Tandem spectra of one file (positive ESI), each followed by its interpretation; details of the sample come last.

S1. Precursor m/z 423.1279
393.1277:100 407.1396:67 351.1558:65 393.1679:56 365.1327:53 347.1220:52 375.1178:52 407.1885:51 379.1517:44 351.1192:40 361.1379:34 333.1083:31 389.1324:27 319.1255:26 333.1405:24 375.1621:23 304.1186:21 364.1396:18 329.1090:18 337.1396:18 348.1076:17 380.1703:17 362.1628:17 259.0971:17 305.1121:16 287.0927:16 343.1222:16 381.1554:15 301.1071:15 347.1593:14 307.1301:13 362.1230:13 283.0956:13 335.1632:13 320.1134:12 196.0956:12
Tentative composition C22H20FN4O2S+. Retention time: 3.6 min.

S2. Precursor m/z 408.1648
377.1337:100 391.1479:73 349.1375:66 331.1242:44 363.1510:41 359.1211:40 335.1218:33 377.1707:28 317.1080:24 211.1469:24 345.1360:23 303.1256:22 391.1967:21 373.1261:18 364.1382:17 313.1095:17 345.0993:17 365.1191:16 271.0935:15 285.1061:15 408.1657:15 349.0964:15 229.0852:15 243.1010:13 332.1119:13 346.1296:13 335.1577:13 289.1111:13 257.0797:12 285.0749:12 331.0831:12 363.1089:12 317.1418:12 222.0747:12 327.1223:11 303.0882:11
Ion formula C20H26NO8+; adduct and structure open. A better scan would help confirm this. Retention time: 3.9 min.

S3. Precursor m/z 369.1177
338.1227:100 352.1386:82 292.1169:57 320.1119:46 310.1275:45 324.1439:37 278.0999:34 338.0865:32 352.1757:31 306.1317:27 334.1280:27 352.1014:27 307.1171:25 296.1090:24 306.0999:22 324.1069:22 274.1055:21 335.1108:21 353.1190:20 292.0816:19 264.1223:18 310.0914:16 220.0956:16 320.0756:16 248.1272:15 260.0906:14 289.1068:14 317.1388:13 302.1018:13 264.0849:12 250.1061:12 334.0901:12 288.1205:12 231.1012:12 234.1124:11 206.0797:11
Tentative composition C17H21O9+. A better scan would help confirm this. Much of the strong signal is not assigned to this ion. Retention time: 3.5 min.

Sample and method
Source given for the study: environmental samples
MS platform: Q Exactive
Material: deep seawater dissolved organic matter
Setting: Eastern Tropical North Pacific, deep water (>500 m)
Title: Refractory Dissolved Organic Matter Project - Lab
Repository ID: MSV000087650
